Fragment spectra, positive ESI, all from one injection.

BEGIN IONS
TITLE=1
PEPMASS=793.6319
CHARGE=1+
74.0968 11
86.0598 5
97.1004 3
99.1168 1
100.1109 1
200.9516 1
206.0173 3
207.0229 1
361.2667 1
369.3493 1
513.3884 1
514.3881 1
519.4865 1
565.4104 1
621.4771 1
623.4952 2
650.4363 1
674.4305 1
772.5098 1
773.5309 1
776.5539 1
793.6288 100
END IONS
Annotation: Fragments with one fitting formula: 99.1168 C7H15+, 97.1004 C7H13+, 86.0598 C4H8NO+, 74.0968 C4H12N+. No formula scored well. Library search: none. tR 4478 s.

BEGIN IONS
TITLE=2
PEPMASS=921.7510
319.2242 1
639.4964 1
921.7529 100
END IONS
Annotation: Best ion formula, uncertain: C57H102NaO7+. tR 4422 s.

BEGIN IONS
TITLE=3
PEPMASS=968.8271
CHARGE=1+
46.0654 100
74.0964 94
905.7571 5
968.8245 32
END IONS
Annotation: Fragments with one fitting formula: 74.0964 C4H12N+, 46.0654 C2H8N+. No formula scored well. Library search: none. tR 4480 s.

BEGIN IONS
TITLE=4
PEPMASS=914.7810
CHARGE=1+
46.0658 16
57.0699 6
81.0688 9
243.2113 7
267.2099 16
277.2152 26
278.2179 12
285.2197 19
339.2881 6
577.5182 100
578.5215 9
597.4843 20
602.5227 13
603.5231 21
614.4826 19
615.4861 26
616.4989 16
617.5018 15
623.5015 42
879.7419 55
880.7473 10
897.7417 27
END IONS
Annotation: Neutral losses: H2O + NH3 to 879.7419. Fragments: 879.7419 C57H99O6+, 577.5182 C37H69O4+, 277.2152 C18H29O2+. Best ion formula, uncertain: C57H104NO7+. tR 4490 s.

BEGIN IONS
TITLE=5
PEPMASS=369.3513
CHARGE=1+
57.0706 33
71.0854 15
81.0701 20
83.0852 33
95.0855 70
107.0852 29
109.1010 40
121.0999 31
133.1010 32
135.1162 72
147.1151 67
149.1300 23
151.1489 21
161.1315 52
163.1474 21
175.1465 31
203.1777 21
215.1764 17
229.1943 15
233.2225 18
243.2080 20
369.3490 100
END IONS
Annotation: Main product ions: 161.1315 C12H17+, 135.1162 C10H15+, 109.1010 C8H13+, 95.0855 C7H11+. [M+H-2H2O]+ of C27H48O2; a weak lead is 5-beta-cholestan-3-beta,6-beta-diol, CC(C)CCCC(C)C1CCC2C3CC(O)C4CC(O)CCC4(C)C3CCC12C or something close to it. tR 4448 s.
Ranked candidates: Cholesterol, CC(C)CCCC(C)C1CCC2C3CC=C4CC(O)CCC4(C)C3CCC12C as [M+H-H2O]+ (0.30); 5-beta-cholestan-3-beta,6-beta-diol, CC(C)CCCC(C)C1CCC2C3CC(O)C4CC(O)CCC4(C)C3CCC12C as [M+H-2H2O]+ (0.05); other (0.65)

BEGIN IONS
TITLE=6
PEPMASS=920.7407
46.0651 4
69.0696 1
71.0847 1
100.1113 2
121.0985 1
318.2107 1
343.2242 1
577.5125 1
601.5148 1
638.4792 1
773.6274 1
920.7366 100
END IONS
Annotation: Fragments with one fitting formula: 100.1113 C6H14N+, 71.0847 C5H11+, 69.0696 C5H9+, 46.0651 C2H8N+. No formula scored well. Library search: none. tR 4491 s.

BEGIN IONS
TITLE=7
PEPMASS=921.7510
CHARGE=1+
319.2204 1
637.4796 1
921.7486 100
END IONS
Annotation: Composition C57H102NaO7+; not identified further. Another ion of the same compound would help confirm this. tR 4462 s.

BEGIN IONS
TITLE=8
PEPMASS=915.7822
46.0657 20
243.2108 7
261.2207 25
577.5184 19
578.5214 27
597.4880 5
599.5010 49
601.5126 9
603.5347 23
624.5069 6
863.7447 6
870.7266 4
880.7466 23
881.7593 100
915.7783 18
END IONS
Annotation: Neutral losses: H2O + NH3 to 880.7466. Fragments with one fitting formula: 46.0657 C2H8N+. No formula scored well. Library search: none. tR 4422 s.

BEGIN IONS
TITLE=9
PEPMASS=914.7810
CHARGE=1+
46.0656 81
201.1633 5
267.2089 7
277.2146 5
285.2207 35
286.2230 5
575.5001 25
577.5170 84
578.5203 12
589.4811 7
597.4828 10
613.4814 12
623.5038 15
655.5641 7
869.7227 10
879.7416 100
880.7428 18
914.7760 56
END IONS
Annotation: Neutral losses: H2O + NH3 to 879.7416. Fragment formulas: 879.7416 C57H99O6+, 577.5170 C37H69O4+, 575.5001 C37H67O4+, 285.2207 C20H29O+. Best ion formula, uncertain: C57H104NO7+. tR 4440 s.

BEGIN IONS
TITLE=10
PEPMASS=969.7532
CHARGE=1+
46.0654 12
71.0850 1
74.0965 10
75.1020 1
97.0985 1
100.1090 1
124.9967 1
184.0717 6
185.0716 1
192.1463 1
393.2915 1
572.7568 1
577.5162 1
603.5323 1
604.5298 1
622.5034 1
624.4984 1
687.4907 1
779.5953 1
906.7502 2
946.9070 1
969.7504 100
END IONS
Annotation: Fragments with one fitting formula: 74.0965 C4H12N+, 71.0850 C5H11+, 46.0654 C2H8N+. No formula scored well. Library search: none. tR 4477 s.

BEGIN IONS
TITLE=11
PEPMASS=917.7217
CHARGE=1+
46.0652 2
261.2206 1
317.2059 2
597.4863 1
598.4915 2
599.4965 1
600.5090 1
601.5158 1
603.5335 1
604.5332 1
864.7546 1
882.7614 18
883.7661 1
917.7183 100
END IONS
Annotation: Best ion formula, uncertain: C57H98NaO7+. tR 4467 s.

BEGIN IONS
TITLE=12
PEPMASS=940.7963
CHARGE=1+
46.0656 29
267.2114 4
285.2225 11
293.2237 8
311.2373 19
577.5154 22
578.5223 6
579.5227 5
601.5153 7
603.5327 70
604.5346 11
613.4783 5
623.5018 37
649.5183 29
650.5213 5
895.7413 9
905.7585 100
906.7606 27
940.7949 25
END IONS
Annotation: Neutral losses: H2O + NH3 to 905.7585. Fragment formulas: 905.7585 C59H101O6+, 623.5018 C41H67O4+, 603.5327 C39H71O4+, 601.5153 C39H69O4+, 577.5154 C37H69O4+, 311.2373 C22H31O+. Best ion formula, uncertain: C59H106NO7+. tR 4467 s.

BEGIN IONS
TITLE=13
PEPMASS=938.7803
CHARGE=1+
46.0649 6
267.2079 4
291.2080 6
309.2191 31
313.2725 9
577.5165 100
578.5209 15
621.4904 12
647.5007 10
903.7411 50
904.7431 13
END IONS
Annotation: Neutral losses: H2O + NH3 to 903.7411. Fragments with one fitting formula: 46.0649 C2H8N+. No formula scored well. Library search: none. tR 4442 s.

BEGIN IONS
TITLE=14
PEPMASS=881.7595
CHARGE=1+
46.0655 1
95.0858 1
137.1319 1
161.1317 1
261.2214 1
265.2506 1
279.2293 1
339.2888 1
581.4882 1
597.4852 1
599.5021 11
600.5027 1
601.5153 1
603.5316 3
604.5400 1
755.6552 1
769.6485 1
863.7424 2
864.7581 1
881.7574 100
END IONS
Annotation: Fragment formulas: 603.5316 C39H71O4+, 599.5021 C39H67O4+, 339.2888 C21H39O3+. C57H101O6+; most likely C57H100O6 as [M+H]+. No structure assigned. tR 4434 s.

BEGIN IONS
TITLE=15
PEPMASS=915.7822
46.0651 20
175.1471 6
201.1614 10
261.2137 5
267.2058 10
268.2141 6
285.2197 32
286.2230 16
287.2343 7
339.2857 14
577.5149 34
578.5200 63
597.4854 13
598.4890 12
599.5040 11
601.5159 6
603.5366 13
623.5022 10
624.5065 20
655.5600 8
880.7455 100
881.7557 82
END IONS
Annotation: Neutral losses: H2O + NH3 to 880.7455. Fragments with one fitting formula: 46.0651 C2H8N+. No formula scored well. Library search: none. tR 4465 s.

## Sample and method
Organism or sample type: Homo sapiens
Instrument: 6545 Q-TOF LC/MS
Title: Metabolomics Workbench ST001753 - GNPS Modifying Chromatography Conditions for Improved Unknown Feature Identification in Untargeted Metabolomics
